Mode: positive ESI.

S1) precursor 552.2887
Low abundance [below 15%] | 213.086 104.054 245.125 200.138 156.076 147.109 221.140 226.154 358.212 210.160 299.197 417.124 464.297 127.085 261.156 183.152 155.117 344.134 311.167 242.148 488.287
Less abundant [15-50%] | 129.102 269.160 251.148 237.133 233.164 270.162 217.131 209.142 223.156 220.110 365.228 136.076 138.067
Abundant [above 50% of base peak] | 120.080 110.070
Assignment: No annotation. Retention 4.5 min.

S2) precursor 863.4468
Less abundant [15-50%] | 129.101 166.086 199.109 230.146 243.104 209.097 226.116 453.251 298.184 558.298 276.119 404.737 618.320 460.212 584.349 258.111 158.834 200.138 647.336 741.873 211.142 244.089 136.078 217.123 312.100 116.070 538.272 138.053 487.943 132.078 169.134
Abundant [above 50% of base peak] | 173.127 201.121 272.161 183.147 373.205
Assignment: Fragments with one fitting formula: 169.134 C9H17N2O+, 116.070 C5H10NO2+. Retention 4.3 min.

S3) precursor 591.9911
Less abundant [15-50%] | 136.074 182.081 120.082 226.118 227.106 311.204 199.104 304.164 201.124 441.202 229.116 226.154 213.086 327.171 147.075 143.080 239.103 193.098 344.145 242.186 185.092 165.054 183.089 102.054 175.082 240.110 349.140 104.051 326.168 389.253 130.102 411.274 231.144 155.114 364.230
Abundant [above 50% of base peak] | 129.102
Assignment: Fragments with one fitting formula: 147.075 C5H11N2O3+, 102.054 C4H8NO2+. Retention 4.4 min.

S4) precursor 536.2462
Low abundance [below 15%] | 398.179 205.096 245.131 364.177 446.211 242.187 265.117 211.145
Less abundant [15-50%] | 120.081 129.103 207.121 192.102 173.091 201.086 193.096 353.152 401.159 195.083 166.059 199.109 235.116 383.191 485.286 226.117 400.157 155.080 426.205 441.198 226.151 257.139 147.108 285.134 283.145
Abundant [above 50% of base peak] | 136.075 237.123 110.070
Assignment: No confident match or formula. Retention 4.3 min.

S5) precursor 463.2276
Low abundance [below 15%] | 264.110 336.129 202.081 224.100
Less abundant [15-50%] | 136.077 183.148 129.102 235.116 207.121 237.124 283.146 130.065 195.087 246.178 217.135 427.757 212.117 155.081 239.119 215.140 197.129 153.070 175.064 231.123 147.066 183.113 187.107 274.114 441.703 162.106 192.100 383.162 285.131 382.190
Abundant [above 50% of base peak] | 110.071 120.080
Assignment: Fragments with one fitting formula: 130.065 C9H8N+. Retention 4.3 min.

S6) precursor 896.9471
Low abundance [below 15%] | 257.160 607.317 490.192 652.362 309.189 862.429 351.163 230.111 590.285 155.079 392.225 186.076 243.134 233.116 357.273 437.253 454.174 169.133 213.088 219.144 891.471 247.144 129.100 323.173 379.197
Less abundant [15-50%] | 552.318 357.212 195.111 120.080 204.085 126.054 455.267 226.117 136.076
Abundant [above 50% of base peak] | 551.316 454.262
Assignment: Unassigned. Retention 4.3 min.

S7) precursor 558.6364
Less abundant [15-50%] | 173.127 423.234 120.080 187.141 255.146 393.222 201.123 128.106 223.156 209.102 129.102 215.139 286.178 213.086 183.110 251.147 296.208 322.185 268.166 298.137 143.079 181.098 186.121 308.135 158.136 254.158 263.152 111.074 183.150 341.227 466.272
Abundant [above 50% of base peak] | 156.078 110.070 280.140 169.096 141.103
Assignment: Fragments with one fitting formula: 141.103 C7H13N2O+. Retention 4.5 min.

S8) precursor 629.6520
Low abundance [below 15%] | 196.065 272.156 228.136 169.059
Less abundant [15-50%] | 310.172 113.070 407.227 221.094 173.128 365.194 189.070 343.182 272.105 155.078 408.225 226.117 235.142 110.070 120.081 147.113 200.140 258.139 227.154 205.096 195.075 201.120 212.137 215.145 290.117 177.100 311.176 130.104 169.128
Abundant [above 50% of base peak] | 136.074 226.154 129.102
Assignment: Fragments with one fitting formula: 113.070 C5H9N2O+. Retention 4.4 min.

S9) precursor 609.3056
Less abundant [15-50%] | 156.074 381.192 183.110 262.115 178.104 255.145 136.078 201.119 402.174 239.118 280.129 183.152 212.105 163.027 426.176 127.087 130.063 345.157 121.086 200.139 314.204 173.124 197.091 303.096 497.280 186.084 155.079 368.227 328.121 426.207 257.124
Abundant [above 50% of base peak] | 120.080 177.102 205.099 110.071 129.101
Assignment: Fragments with one fitting formula: 127.087 C6H11N2O+. Retention 4.4 min.

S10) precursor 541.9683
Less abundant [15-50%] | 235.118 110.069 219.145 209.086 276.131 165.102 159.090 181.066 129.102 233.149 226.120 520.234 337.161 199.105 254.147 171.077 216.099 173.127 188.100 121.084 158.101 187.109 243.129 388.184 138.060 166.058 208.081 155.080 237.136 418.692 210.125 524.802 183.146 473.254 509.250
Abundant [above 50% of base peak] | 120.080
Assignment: No confident match or formula. Retention 4.2 min.

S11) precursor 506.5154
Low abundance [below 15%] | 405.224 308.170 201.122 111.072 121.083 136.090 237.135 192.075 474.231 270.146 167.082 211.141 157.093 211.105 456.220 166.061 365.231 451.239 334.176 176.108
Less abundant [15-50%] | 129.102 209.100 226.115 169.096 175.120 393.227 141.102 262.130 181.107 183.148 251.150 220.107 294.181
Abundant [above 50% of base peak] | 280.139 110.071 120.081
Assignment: Unknown. Retention 4.5 min.

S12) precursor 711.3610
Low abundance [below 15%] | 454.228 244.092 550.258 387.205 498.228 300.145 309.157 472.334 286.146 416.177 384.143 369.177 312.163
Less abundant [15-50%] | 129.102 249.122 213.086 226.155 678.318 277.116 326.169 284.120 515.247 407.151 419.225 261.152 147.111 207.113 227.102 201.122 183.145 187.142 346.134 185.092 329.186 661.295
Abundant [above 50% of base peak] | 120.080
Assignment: Fragments with one fitting formula: 147.111 C6H15N2O2+. Retention 4.5 min.

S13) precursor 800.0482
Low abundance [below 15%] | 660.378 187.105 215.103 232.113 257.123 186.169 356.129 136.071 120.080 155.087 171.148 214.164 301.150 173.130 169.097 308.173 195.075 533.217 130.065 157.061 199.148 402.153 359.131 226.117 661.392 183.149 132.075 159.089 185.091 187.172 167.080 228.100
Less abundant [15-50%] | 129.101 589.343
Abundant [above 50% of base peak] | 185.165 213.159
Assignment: Fragments with one fitting formula: 130.065 C9H8N+. Retention 4.5 min.

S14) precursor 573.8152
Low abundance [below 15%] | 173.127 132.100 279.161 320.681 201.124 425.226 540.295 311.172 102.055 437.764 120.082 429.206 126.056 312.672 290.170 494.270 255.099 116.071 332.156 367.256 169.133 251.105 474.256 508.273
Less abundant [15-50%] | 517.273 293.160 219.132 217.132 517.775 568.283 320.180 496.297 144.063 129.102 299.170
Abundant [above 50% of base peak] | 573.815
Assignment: Fragments with one fitting formula: 116.071 C5H10NO2+, 102.055 C4H8NO2+. Retention 4.4 min.

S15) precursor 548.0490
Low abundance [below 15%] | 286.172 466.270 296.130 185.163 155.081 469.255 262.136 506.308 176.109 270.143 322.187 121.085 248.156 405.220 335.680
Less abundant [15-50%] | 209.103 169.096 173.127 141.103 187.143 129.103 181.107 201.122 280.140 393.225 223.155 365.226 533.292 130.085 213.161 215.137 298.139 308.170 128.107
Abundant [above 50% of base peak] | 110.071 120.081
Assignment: Fragments with one fitting formula: 141.103 C7H13N2O+. Retention 4.5 min.

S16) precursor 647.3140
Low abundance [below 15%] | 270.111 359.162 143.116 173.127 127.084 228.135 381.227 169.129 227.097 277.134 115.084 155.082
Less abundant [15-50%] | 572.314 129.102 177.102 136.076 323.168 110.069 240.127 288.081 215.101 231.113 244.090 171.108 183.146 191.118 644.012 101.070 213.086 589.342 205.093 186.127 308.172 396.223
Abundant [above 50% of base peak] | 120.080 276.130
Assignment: Fragments with one fitting formula: 136.076 C8H10NO+, 101.070 C4H9N2O+. Retention 4.3 min.

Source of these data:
Species: Homo sapiens
MS platform: maXis
Material: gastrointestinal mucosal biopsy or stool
Method: aqueous extract, maXis
Title: Human dataset
